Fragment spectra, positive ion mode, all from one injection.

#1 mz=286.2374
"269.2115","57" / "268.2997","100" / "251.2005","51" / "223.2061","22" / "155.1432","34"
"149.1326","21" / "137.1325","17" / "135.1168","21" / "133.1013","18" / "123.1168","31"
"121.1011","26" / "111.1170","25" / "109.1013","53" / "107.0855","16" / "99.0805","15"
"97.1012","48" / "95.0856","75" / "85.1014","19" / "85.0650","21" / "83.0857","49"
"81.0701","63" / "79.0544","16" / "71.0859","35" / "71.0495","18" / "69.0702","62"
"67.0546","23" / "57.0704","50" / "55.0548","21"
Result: Ion C16H32NO3+, likely [M+NH4]+ of C16H28O3; structure open. Retention time: 319 s.
Peak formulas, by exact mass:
  55.0548 = C4H7+
  57.0704 = C4H9+
  67.0546 = C5H7+
  69.0702 = C5H9+
  71.0495 = C4H7O+
  71.0859 = C5H11+
  79.0544 = C6H7+
  81.0701 = C6H9+
  83.0857 = C6H11+
  85.0650 = C5H9O+
  85.1014 = C6H13+
  95.0856 = C7H11+
  97.1012 = C7H13+
  99.0805 = C6H11O+
  107.0855 = C8H11+
  109.1013 = C8H13+
  111.1170 = C8H15+
  123.1168 = C9H15+
  135.1168 = C10H15+
  137.1325 = C10H17+
  149.1326 = C11H17+
  155.1432 = C10H19O+
  223.2061 = C15H27O+ (CH5NO2 lost)
  251.2005 = C16H27O2+ (H2O + NH3 lost)
  269.2115 = C16H29O3+ (NH3 lost)

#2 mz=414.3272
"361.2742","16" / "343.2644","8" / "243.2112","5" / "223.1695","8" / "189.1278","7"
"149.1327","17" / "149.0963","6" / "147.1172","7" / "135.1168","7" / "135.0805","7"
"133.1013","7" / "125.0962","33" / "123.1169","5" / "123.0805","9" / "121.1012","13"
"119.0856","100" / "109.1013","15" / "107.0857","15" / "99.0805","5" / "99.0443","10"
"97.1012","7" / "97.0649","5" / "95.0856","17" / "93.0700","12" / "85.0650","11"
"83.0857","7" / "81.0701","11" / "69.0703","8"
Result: Fragments with one fitting formula: 149.1327 C11H17+, 147.1172 C11H15+, 135.1168 C10H15+, 123.1169 C9H15+, 119.0856 C9H11+, 109.1013 C8H13+, 107.0857 C8H11+, 97.1012 C7H13+, 95.0856 C7H11+, 93.0700 C7H9+, 83.0857 C6H11+, 81.0701 C6H9+, 69.0703 C5H9+. Retention time: 298 s.

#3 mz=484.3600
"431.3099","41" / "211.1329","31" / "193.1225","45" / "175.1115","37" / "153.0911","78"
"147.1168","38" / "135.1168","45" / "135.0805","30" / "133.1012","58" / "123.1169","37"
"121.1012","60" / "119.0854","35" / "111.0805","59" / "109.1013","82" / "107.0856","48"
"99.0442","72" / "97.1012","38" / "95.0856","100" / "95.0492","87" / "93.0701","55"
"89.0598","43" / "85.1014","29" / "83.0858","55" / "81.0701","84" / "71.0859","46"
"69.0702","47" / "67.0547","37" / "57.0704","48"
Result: Fragments with one fitting formula: 147.1168 C11H15+, 135.1168 C10H15+, 123.1169 C9H15+, 119.0854 C9H11+, 109.1013 C8H13+, 107.0856 C8H11+, 97.1012 C7H13+, 95.0856 C7H11+, 93.0701 C7H9+, 89.0598 C4H9O2+, 85.1014 C6H13+, 83.0858 C6H11+, 81.0701 C6H9+, 71.0859 C5H11+, 69.0702 C5H9+, 67.0547 C5H7+, 57.0704 C4H9+. Commonly read as 89.0598 (polyethylene glycol unit), though other structures fit. Retention time: 329 s.

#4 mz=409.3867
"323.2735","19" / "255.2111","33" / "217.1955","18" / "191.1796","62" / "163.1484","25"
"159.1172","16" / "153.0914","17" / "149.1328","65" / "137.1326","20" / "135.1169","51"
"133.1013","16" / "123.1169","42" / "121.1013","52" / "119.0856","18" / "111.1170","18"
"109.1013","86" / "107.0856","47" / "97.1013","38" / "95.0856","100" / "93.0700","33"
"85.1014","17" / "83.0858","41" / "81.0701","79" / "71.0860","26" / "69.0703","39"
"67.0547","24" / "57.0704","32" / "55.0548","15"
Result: Fragments with one fitting formula: 163.1484 C12H19+, 159.1172 C12H15+, 149.1328 C11H17+, 137.1326 C10H17+, 135.1169 C10H15+, 123.1169 C9H15+, 119.0856 C9H11+, 111.1170 C8H15+, 109.1013 C8H13+, 107.0856 C8H11+, 97.1013 C7H13+, 95.0856 C7H11+, 93.0700 C7H9+, 85.1014 C6H13+, 83.0858 C6H11+, 81.0701 C6H9+, 71.0860 C5H11+, 69.0703 C5H9+, 67.0547 C5H7+, 57.0704 C4H9+, 55.0548 C4H7+. Ranked ion formulas (unconfirmed): C27H53S+, score 0.27. Retention time: 357 s.

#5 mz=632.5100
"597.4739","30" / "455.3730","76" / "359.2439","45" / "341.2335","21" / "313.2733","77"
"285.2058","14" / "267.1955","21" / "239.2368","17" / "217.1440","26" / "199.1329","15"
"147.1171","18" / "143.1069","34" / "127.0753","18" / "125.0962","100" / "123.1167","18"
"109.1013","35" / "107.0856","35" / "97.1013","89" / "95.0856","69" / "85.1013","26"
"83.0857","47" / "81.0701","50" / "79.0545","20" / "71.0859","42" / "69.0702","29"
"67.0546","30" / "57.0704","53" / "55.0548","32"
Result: Ion formula probably C35H70NO8+. Retention time: 363 s.
Peak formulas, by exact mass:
  55.0548 = C4H7+
  57.0704 = C4H9+
  67.0546 = C5H7+
  69.0702 = C5H9+
  71.0859 = C5H11+
  79.0545 = C6H7+
  81.0701 = C6H9+
  83.0857 = C6H11+
  85.1013 = C6H13+
  95.0856 = C7H11+
  97.1013 = C7H13+
  107.0856 = C8H11+
  109.1013 = C8H13+
  123.1167 = C9H15+
  127.0753 = C7H11O2+
  143.1069 = C8H15O2+
  147.1171 = C11H15+
  199.1329 = C11H19O3+
  217.1440 = C11H21O4+
  239.2368 = C16H31O+
  267.1955 = C16H27O3+
  285.2058 = C16H29O4+
  313.2733 = C19H37O3+
  341.2335 = C19H33O5+
  359.2439 = C19H35O6+
  455.3730 = C27H51O5+
  597.4739 = C35H65O7+ (H2O + NH3 lost)

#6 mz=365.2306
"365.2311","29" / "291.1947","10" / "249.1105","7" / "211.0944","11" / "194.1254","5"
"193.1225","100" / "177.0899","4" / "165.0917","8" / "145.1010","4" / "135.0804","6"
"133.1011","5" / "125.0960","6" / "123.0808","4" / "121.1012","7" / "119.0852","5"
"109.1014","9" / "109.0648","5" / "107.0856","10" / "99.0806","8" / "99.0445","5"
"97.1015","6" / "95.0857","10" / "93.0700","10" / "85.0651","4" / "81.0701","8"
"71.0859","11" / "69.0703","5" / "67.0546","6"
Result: Ion C21H33O5+, likely [M+H]+ of C21H32O5; structure open. A better scan would help confirm this. Retention time: 297 s.
Peak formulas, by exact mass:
  67.0546 = C5H7+
  69.0703 = C5H9+
  71.0859 = C5H11+
  81.0701 = C6H9+
  85.0651 = C5H9O+
  93.0700 = C7H9+
  95.0857 = C7H11+
  97.1015 = C7H13+
  99.0445 = C5H7O2+
  99.0806 = C6H11O+
  107.0856 = C8H11+
  109.0648 = C7H9O+
  109.1014 = C8H13+
  119.0852 = C9H11+
  135.0804 = C9H11O+
  145.1010 = C11H13+
  165.0917 = C10H13O2+
  193.1225 = C12H17O2+
  291.1947 = C18H27O3+ (C3H6O2 lost)
  365.2311 = C21H33O5+ (precursor)
Structure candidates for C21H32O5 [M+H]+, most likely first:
  20% CC(C)=CCC(O)C1(O)C(O)=C(C(=O)CC(C)C)C(=O)C1CC=C(C)C
  10% CCC(C)C(=O)C1=C(O)C(O)(C(O)CC=C(C)C)C(CC=C(C)C)C1=O
  3% CC(C)=CCC1=C(O)C(O)(CCC(C)C)C(=O)C(C(=O)CC(C)C)=C1O
  67% none of these

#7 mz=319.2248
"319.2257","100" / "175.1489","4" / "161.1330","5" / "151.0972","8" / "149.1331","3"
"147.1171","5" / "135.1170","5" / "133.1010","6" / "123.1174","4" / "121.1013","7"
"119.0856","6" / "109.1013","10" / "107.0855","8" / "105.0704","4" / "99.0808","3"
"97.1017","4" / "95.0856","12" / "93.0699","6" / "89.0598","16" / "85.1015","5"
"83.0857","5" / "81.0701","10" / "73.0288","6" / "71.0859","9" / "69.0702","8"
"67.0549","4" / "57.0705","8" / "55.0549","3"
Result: Ion formula probably C18H32NaO3+. Retention time: 327 s.
Peak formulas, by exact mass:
  55.0549 = C4H7+
  57.0705 = C4H9+
  67.0549 = C5H7+
  69.0702 = C5H9+
  71.0859 = C5H11+
  73.0288 = C3H5O2+
  81.0701 = C6H9+
  83.0857 = C6H11+
  85.1015 = C6H13+
  93.0699 = C7H9+
  95.0856 = C7H11+
  97.1017 = C7H13+
  99.0808 = C6H11O+
  105.0704 = C8H9+
  107.0855 = C8H11+
  109.1013 = C8H13+
  119.0856 = C9H11+
  123.1174 = C9H15+
  135.1170 = C10H15+
  147.1171 = C11H15+
  149.1331 = C11H17+
  161.1330 = C12H17+
  175.1489 = C13H19+
  319.2257 = C18H32NaO3+ (precursor)

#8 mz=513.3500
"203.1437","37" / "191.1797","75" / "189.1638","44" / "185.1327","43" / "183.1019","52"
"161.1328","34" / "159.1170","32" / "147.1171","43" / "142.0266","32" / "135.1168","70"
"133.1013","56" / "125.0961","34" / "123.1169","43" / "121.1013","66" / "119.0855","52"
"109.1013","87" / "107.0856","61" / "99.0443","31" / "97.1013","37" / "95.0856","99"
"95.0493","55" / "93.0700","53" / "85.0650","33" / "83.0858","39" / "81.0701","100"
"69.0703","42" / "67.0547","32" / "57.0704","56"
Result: Fragments with one fitting formula: 161.1328 C12H17+, 159.1170 C12H15+, 147.1171 C11H15+, 135.1168 C10H15+, 123.1169 C9H15+, 119.0855 C9H11+, 109.1013 C8H13+, 107.0856 C8H11+, 97.1013 C7H13+, 95.0856 C7H11+, 93.0700 C7H9+, 83.0858 C6H11+, 81.0701 C6H9+, 69.0703 C5H9+, 67.0547 C5H7+, 57.0704 C4H9+. Retention time: 334 s.

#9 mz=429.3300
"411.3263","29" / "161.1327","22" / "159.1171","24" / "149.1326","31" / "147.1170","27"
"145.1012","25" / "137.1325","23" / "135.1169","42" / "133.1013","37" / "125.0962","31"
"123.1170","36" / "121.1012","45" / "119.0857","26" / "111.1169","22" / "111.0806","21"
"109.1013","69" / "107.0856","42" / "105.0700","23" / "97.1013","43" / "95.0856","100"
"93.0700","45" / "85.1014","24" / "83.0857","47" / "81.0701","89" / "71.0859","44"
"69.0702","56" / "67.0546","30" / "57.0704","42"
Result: Fragments with one fitting formula: 161.1327 C12H17+, 159.1171 C12H15+, 149.1326 C11H17+, 147.1170 C11H15+, 145.1012 C11H13+, 137.1325 C10H17+, 135.1169 C10H15+, 123.1170 C9H15+, 119.0857 C9H11+, 111.1169 C8H15+, 109.1013 C8H13+, 107.0856 C8H11+, 105.0700 C8H9+, 97.1013 C7H13+, 95.0856 C7H11+, 93.0700 C7H9+, 85.1014 C6H13+, 83.0857 C6H11+, 81.0701 C6H9+, 71.0859 C5H11+, 69.0702 C5H9+, 67.0546 C5H7+, 57.0704 C4H9+. Ranked ion formulas (unconfirmed): C23H45N2O5+, score 0.16. Retention time: 336 s.

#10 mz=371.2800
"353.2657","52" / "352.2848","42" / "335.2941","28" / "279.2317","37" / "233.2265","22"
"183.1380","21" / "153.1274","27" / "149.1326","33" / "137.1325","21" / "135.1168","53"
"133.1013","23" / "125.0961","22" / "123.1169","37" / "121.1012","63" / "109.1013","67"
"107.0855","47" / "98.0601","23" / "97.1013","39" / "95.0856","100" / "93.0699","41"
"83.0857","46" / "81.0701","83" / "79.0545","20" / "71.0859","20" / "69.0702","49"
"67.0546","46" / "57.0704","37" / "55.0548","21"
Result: Ion C21H39O5+, likely [M+H]+ of C21H38O5; structure open. Class: Fatty Acyls. Retention time: 315 s.
Peak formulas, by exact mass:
  55.0548 = C4H7+
  57.0704 = C4H9+
  67.0546 = C5H7+
  69.0702 = C5H9+
  71.0859 = C5H11+
  79.0545 = C6H7+
  81.0701 = C6H9+
  83.0857 = C6H11+
  93.0699 = C7H9+
  95.0856 = C7H11+
  97.1013 = C7H13+
  107.0855 = C8H11+
  109.1013 = C8H13+
  123.1169 = C9H15+
  135.1168 = C10H15+
  137.1325 = C10H17+
  149.1326 = C11H17+
  153.1274 = C10H17O+
  183.1380 = C11H19O2+
  233.2265 = C17H29+
  279.2317 = C18H31O2+ (C3H8O3 lost)

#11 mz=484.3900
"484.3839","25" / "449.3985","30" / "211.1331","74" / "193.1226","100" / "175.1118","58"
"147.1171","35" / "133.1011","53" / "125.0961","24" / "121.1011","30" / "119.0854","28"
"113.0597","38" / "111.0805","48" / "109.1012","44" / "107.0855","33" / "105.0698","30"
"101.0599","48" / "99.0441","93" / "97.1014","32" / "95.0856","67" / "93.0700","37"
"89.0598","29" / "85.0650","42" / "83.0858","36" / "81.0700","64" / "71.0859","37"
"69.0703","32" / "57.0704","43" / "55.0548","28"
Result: Fragments with one fitting formula: 147.1171 C11H15+, 119.0854 C9H11+, 109.1012 C8H13+, 107.0855 C8H11+, 105.0698 C8H9+, 97.1014 C7H13+, 95.0856 C7H11+, 93.0700 C7H9+, 89.0598 C4H9O2+, 83.0858 C6H11+, 81.0700 C6H9+, 71.0859 C5H11+, 69.0703 C5H9+, 57.0704 C4H9+, 55.0548 C4H7+. Commonly read as 89.0598 (polyethylene glycol unit), though other structures fit. Retention time: 366 s.

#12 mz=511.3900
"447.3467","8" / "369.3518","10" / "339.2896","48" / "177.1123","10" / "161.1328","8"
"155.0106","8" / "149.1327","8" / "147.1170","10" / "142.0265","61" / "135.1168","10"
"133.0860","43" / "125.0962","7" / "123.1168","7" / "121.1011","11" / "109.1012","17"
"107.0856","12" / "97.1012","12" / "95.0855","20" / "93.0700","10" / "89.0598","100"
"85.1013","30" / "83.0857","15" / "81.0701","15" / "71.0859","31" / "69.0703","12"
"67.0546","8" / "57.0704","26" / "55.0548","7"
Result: Fragments with one fitting formula: 161.1328 C12H17+, 149.1327 C11H17+, 147.1170 C11H15+, 135.1168 C10H15+, 123.1168 C9H15+, 109.1012 C8H13+, 107.0856 C8H11+, 97.1012 C7H13+, 95.0855 C7H11+, 93.0700 C7H9+, 89.0598 C4H9O2+, 85.1013 C6H13+, 83.0857 C6H11+, 81.0701 C6H9+, 71.0859 C5H11+, 69.0703 C5H9+, 67.0546 C5H7+, 57.0704 C4H9+, 55.0548 C4H7+. Commonly read as 89.0598 (polyethylene glycol unit), though other structures fit. Retention time: 312 s.

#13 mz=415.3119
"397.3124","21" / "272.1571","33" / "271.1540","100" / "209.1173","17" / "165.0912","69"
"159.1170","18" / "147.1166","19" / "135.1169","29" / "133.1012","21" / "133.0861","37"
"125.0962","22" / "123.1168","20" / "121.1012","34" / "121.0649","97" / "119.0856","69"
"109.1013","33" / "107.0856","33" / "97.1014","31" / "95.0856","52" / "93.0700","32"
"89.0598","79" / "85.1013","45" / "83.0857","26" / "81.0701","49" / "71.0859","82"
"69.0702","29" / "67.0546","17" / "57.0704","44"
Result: Fragments with one fitting formula: 159.1170 C12H15+, 147.1166 C11H15+, 135.1169 C10H15+, 123.1168 C9H15+, 119.0856 C9H11+, 109.1013 C8H13+, 107.0856 C8H11+, 97.1014 C7H13+, 95.0856 C7H11+, 93.0700 C7H9+, 89.0598 C4H9O2+, 85.1013 C6H13+, 83.0857 C6H11+, 81.0701 C6H9+, 71.0859 C5H11+, 69.0702 C5H9+, 67.0546 C5H7+, 57.0704 C4H9+. Commonly read as 89.0598 (polyethylene glycol unit), though other structures fit. Retention time: 323 s.

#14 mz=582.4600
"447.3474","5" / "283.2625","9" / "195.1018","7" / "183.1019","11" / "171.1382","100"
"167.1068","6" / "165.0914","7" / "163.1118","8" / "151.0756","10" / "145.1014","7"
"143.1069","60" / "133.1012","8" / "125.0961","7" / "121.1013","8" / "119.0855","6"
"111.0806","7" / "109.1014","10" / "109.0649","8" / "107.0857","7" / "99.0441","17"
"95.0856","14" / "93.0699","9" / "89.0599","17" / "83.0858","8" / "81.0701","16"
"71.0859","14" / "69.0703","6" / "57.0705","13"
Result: [M+NH4]+ of C30H60O9; a weak lead is CCCCCCCCCCCCCCCC(=O)OCCOCCOCCOCCOCCOCCOCCO or something close to it. A better scan would help confirm this. Retention time: 344 s.
Peak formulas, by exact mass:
  57.0705 = C4H9+
  69.0703 = C5H9+
  71.0859 = C5H11+
  81.0701 = C6H9+
  83.0858 = C6H11+
  89.0599 = C4H9O2+
  93.0699 = C7H9+
  95.0856 = C7H11+
  99.0441 = C5H7O2+
  107.0857 = C8H11+
  109.0649 = C7H9O+
  109.1014 = C8H13+
  111.0806 = C7H11O+
  119.0855 = C9H11+
  143.1069 = C8H15O2+
  145.1014 = C11H13+
  151.0756 = C9H11O2+
  163.1118 = C11H15O+
  165.0914 = C10H13O2+
  167.1068 = C10H15O2+
  171.1382 = C10H19O2+
  183.1019 = C10H15O3+
  195.1018 = C11H15O3+
  283.2625 = C18H35O2+
Structure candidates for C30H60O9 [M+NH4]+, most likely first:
  61% CCCCCCCCCCCCCCCC(=O)OCCOCCOCCOCCOCCOCCOCCO
  39% none of these

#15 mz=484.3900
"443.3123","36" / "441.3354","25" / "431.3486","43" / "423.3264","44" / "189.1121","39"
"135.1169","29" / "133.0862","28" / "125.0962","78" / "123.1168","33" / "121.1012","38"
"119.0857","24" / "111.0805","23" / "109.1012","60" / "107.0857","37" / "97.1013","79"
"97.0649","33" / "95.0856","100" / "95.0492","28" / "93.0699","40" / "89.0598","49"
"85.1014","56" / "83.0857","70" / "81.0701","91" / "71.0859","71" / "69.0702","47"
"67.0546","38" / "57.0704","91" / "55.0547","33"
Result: Fragments with one fitting formula: 135.1169 C10H15+, 123.1168 C9H15+, 119.0857 C9H11+, 109.1012 C8H13+, 107.0857 C8H11+, 97.1013 C7H13+, 95.0856 C7H11+, 93.0699 C7H9+, 89.0598 C4H9O2+, 85.1014 C6H13+, 83.0857 C6H11+, 81.0701 C6H9+, 71.0859 C5H11+, 69.0702 C5H9+, 67.0546 C5H7+, 57.0704 C4H9+, 55.0547 C4H7+. Commonly read as 89.0598 (polyethylene glycol unit), though other structures fit. Retention time: 345 s.

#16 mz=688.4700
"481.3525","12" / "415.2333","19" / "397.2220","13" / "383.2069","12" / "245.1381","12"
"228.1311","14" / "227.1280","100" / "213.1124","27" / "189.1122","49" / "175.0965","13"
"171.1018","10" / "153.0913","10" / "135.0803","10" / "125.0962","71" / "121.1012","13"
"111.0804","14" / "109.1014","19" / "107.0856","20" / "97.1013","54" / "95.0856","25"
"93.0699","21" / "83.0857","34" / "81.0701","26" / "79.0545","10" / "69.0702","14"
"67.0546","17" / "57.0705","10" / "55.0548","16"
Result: Ion formula probably C37H67O11+. The selected precursor is its M+1 isotope peak. Retention time: 329 s.

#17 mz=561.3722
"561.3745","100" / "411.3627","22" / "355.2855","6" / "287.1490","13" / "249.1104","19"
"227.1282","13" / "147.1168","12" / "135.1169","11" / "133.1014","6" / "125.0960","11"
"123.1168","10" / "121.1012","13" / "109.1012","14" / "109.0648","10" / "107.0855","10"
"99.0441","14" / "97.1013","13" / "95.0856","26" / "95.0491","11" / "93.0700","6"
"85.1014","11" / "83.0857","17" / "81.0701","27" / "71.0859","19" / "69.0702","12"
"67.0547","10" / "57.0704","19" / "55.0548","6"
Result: Fragments with one fitting formula: 147.1168 C11H15+, 135.1169 C10H15+, 123.1168 C9H15+, 109.1012 C8H13+, 107.0855 C8H11+, 97.1013 C7H13+, 95.0856 C7H11+, 93.0700 C7H9+, 85.1014 C6H13+, 83.0857 C6H11+, 81.0701 C6H9+, 71.0859 C5H11+, 69.0702 C5H9+, 67.0547 C5H7+, 57.0704 C4H9+, 55.0548 C4H7+. Retention time: 354 s.

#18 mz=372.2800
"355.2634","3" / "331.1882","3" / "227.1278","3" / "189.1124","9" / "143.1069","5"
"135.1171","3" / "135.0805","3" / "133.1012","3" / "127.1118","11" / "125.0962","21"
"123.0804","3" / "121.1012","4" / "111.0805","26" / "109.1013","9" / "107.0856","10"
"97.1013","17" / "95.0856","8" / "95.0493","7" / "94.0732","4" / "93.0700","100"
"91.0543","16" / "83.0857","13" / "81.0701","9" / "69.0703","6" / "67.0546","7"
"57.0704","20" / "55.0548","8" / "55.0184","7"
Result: Fragments with one fitting formula: 109.1013 C8H13+, 107.0856 C8H11+, 97.1013 C7H13+, 95.0856 C7H11+, 93.0700 C7H9+, 91.0543 C7H7+, 83.0857 C6H11+, 81.0701 C6H9+, 69.0703 C5H9+, 67.0546 C5H7+, 57.0704 C4H9+, 55.0548 C4H7+, 55.0184 C3H3O+. Commonly read as 91.0543 (benzyl or tropylium), though other structures fit. Retention time: 298 s.

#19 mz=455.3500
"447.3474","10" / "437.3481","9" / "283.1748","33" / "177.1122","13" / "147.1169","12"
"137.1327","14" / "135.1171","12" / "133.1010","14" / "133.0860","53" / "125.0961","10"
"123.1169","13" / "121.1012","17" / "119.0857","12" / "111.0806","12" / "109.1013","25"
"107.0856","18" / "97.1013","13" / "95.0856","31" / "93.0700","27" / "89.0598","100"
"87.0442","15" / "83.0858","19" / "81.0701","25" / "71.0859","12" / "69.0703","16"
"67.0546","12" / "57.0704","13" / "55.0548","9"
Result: Ion formula probably C30H47O3+. A better scan would help confirm this. Retention time: 316 s.
Peak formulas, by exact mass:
  55.0548 = C4H7+
  57.0704 = C4H9+
  67.0546 = C5H7+
  69.0703 = C5H9+
  71.0859 = C5H11+
  81.0701 = C6H9+
  83.0858 = C6H11+
  87.0442 = C4H7O2+
  93.0700 = C7H9+
  95.0856 = C7H11+
  97.1013 = C7H13+
  107.0856 = C8H11+
  109.1013 = C8H13+
  111.0806 = C7H11O+
  119.0857 = C9H11+
  123.1169 = C9H15+
  135.1171 = C10H15+
  137.1327 = C10H17+
  147.1169 = C11H15+

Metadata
Source: Homo sapiens
Instrument: Q Exactive
Material: anal region
Method: C18 positive ESI, Q Exactive
Clinical group: healthy
Extract: ethanol-water (9:1)
Title: Amerindians UrbanizationGradient
Repository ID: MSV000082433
